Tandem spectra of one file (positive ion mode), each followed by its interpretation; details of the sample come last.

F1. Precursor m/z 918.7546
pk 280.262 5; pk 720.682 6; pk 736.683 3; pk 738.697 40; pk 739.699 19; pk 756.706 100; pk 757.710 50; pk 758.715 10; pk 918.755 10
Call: Tentative composition C59H100NO6+. Retention 1115 s.

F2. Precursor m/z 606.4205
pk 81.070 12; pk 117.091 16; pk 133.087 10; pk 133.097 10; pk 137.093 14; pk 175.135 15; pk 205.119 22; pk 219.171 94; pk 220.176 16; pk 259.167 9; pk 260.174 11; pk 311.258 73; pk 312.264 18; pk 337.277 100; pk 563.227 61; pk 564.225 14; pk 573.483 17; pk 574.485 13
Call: Formula: undetermined. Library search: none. Retention 1079 s.

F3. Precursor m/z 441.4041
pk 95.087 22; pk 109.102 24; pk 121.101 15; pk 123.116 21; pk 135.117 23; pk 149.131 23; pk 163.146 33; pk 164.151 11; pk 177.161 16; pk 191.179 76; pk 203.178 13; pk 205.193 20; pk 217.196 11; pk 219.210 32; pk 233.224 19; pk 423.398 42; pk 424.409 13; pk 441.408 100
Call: C31H53O+; most likely C31H52O as [M+H]+. No structure assigned. A better scan would help confirm this. Retention 1047 s.
Peak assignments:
95.087 C7H11+
109.102 C8H13+
121.101 C9H13+
123.116 C9H15+
135.117 C10H15+
149.131 C11H17+
163.146 C12H19+
191.179 C14H23+
203.178 C15H23+
205.193 C15H25+
217.196 C16H25+
219.210 C16H27+
233.224 C17H29+
423.398 C31H51+ loss of H2O
441.408 C31H53O+ (precursor)

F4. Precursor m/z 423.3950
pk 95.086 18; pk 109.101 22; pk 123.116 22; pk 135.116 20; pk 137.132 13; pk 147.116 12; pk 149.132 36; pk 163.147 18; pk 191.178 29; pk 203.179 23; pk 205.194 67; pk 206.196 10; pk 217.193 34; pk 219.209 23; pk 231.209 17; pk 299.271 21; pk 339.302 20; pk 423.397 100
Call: Tentative composition C31H51+. A better scan would help confirm this. Retention 1136 s.
Peak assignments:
95.086 C7H11+
109.101 C8H13+
123.116 C9H15+
135.116 C10H15+
137.132 C10H17+
147.116 C11H15+
149.132 C11H17+
163.147 C12H19+
191.178 C14H23+
203.179 C15H23+
205.194 C15H25+
217.193 C16H25+
219.209 C16H27+
231.209 C17H27+ loss of C14H24
299.271 C22H35+ loss of C9H16
339.302 C25H39+ loss of C6H12
423.397 C31H51+ (precursor)

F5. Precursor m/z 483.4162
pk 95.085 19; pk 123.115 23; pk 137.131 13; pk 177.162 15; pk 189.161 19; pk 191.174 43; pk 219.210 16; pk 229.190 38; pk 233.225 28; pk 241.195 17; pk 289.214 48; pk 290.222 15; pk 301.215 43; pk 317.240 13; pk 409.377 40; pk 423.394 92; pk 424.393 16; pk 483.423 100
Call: C33H55O2+; most likely C33H54O2 as [M+H]+. No structure assigned. Class: Prenol lipids. A better scan would help confirm this. Retention 1138 s.
Peak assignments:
95.085 C7H11+
123.115 C9H15+
137.131 C10H17+
177.162 C13H21+
219.210 C16H27+
233.225 C17H29+
241.195 C18H25+
289.214 C19H29O2+ loss of C14H26
301.215 C20H29O2+ loss of C13H26
423.394 C31H51+ loss of C2H4O2
483.423 C33H55O2+ (precursor)

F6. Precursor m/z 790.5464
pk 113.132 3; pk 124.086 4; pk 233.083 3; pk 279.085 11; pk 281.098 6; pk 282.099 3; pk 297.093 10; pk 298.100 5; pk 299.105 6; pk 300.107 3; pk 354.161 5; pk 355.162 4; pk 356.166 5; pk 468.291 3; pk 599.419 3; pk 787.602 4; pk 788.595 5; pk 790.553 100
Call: Small ions: 113.132 C8H17+. Formula: undetermined. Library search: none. Retention 1085 s.

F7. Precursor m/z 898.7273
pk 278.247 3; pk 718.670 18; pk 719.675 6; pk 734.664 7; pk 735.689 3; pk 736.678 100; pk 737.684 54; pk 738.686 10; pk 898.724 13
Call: Tentative composition C52H100NO10+. Retention 1099 s.
Peak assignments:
718.670 C46H88NO4+ loss of C6H12O6
734.664 C46H88NO5+ loss of C6H12O5
736.678 C46H90NO5+ loss of C6H10O5
737.684 C50H89O3+ loss of C2H11NO7
898.724 C52H100NO10+ (precursor)

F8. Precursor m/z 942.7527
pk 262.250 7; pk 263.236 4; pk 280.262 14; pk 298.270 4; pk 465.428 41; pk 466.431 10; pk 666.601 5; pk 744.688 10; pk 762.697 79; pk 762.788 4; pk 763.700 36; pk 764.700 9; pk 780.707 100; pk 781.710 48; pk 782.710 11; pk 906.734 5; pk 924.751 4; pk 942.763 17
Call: A weak lead: HexCer 48:2;O5, C54H103NO11, [M+H]+. Retention 1084 s.
Peak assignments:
262.250 C18H32N+
280.262 C18H34NO+
298.270 C18H36NO2+
465.428 C30H57O3+
666.601 C41H80NO5+
744.688 C48H90NO4+ loss of C6H14O7
762.697 C48H92NO5+ loss of C6H12O6
780.707 C48H94NO6+ loss of C6H10O5
906.734 C54H100NO9+ loss of 2 H2O
924.751 C54H102NO10+ loss of H2O
942.763 C54H104NO11+ (precursor)

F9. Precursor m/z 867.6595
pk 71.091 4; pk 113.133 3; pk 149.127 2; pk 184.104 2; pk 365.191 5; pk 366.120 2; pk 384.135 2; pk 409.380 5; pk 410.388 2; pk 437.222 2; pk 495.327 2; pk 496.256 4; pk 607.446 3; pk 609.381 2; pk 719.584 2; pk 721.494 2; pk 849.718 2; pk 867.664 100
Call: Small ions: 113.133 C8H17+. Formula: undetermined. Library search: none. Retention 1171 s.

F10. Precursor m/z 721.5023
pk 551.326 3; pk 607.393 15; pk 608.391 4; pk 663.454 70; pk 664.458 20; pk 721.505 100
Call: Ranked ion formulas (unconfirmed): C40H69N2O9+ (score 0.14, explains 91%). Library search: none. Retention 1117 s.

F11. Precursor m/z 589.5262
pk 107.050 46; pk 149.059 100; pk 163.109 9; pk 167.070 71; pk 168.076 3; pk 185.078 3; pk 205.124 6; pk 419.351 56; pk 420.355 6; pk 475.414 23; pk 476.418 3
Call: Tentative composition C37H69N2O3+. This ion alone may not settle the call. Retention 1150 s.
Peak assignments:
107.050 C7H7O+
149.059 C9H9O2+
163.109 C6H15N2O3+
167.070 C9H11O3+
205.124 C13H17O2+
419.351 C27H47O3+ loss of C10H22N2
475.414 C31H55O3+ loss of C6H14N2

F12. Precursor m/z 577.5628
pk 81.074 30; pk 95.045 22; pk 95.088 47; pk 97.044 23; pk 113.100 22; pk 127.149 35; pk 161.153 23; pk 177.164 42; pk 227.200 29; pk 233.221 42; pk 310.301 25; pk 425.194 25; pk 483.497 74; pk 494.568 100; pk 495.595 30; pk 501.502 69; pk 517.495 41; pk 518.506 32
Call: Small ions: 161.153 C9H21O2+, 127.149 C9H19+. Ranked ion formulas (unconfirmed): C37H73N2O2+ (score 0.11, explains 65%). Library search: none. Retention 1125 s.

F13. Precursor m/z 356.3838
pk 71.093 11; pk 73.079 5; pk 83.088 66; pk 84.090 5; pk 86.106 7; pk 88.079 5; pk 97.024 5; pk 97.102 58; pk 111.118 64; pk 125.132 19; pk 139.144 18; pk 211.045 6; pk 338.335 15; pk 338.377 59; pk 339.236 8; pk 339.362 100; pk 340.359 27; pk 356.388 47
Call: Small ions: 125.132 C9H17+, 111.118 C8H15+, 97.102 C7H13+. Formula: undetermined. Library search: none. Retention 1065 s.

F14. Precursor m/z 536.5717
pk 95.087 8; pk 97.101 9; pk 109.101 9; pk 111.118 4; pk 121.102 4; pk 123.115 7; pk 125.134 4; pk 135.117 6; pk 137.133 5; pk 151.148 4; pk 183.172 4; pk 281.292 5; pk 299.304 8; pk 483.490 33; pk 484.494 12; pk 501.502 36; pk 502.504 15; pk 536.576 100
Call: Small ions: 137.133 C10H17+, 135.117 C10H15+, 121.102 C9H13+, 111.118 C8H15+, 97.101 C7H13+, 95.087 C7H11+. Formula: undetermined. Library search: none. Retention 1116 s.

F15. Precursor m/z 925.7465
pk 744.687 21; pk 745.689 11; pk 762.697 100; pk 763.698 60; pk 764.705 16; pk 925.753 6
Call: Mass differences fit C6H10O5 to 763.698, C6H12O6 to 745.689. Formula: undetermined. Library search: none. Retention 1105 s.

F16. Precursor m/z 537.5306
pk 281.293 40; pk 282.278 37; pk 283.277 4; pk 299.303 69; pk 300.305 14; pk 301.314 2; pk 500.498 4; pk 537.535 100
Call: Tentatively N-[2-(hexadecanoylamino)ethyl]hexadecanamide, CCCCCCCCCCCCCCCC(=O)NCCNC(=O)CCCCCCCCCCCCCCC or a related isomer (C34H68N2O2, [M+H]+). Class: Fatty Acyls. Retention 1088 s.
Peak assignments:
281.293 C18H37N2+
282.278 C18H36NO+
283.277 C17H35N2O+
299.303 C18H39N2O+
537.535 C34H69N2O2+ (precursor)
Ranked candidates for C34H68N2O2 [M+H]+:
N-[2-(hexadecanoylamino)ethyl]hexadecanamide, CCCCCCCCCCCCCCCC(=O)NCCNC(=O)CCCCCCCCCCCCCCC (0.65)
something else (0.35)

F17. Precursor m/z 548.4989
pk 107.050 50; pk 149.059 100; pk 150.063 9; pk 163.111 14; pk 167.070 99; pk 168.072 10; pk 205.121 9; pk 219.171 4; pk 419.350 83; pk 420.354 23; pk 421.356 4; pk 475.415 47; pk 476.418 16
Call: Likely Irganox 1076, CCCCCCCCCCCCCCCCCCOC(=O)CCc1cc(C(C)(C)C)c(O)c(C(C)(C)C)c1 or a close isomer (C35H62O3, [M+NH4]+). Class: Fatty Acyls. Retention 1149 s.
Peak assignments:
107.050 C7H7O+
149.059 C9H9O2+
163.111 C11H15O+
167.070 C9H11O3+
205.121 C13H17O2+
419.350 C27H47O3+ loss of C8H19N
475.415 C31H55O3+ loss of C4H11N
Ranked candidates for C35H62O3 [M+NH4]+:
Irganox 1076, CCCCCCCCCCCCCCCCCCOC(=O)CCc1cc(C(C)(C)C)c(O)c(C(C)(C)C)c1 (0.72)
octadecyl 3-(2,3-ditert-butyl-4-hydroxyphenyl)propanoate, CCCCCCCCCCCCCCCCCCOC(=O)CCc1ccc(O)c(C(C)(C)C)c1C(C)(C)C (0.05)
something else (0.23)

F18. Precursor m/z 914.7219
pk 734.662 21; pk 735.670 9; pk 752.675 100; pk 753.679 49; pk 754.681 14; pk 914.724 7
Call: Tentative composition C57H97NNaO6+. This ion alone may not settle the call. Retention 1051 s.

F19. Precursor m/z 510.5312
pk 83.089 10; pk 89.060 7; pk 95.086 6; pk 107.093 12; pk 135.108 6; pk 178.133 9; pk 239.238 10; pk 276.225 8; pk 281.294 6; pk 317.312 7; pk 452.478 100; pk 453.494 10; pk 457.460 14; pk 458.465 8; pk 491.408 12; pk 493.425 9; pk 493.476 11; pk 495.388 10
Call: Small ions: 95.086 C7H11+, 89.060 C4H9O2+. Formula: undetermined. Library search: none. Retention 1119 s.

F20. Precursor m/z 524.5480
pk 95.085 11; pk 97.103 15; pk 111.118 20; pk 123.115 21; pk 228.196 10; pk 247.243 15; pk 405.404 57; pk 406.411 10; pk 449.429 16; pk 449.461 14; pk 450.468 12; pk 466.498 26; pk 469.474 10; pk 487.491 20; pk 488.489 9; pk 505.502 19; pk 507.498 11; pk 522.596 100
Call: Small ions: 111.118 C8H15+. Formula: undetermined. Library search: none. Retention 1158 s.

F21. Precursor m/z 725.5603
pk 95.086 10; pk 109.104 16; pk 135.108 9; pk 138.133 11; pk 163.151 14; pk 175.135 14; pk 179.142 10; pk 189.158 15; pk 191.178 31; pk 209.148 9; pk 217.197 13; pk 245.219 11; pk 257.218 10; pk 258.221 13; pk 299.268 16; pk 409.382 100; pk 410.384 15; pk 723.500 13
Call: Tentative composition C48H78KO2+. This ion alone may not settle the call. Much of the strong signal is not assigned to this ion. Retention 1068 s.

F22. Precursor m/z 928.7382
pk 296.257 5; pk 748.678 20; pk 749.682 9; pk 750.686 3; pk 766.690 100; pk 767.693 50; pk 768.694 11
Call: Mass differences fit C6H10O5 to 766.690, C6H12O6 to 748.678. Formula: undetermined. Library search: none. Retention 1086 s.

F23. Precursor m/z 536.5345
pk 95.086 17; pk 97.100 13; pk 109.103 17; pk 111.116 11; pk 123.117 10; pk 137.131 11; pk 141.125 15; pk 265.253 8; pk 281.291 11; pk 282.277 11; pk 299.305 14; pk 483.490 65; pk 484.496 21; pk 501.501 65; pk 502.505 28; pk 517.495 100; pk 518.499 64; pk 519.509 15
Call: Mass differences fit NH3 to 519.509, H2O + NH3 to 501.501. Small ions: 111.116 C8H15+, 109.103 C8H13+, 97.100 C7H13+. Ranked ion formulas (unconfirmed): C35H70NO2+ (score 0.21, explains 81%). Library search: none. Retention 1130 s.

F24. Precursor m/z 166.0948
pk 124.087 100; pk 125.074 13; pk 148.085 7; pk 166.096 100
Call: Ranked ion formulas (unconfirmed): C6H13N3NaO+ (score 0.10, explains 61%). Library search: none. Retention 1149 s.

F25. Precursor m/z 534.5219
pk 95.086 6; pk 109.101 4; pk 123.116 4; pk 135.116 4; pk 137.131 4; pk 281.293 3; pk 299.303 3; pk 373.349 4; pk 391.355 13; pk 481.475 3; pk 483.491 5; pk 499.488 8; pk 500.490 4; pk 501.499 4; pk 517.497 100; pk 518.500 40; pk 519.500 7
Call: Mass differences fit NH3 to 517.497. Ranked ion formulas (unconfirmed): C35H68NO2+ (score 0.85, explains 90%). Under C35H68NO2+: fragments: 517.497 C35H65O2+, 499.488 C35H63O+, 391.355 C26H47O2+, 95.086 C7H11+. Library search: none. Retention 1135 s.

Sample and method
Source given for the study: eudicotyledons
Acquired on: Maxis II q-TOF
Preparation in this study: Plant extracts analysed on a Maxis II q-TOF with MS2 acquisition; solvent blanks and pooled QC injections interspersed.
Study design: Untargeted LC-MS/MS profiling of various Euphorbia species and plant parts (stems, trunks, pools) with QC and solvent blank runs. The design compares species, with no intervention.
Material: stem
Title: Various plant parts
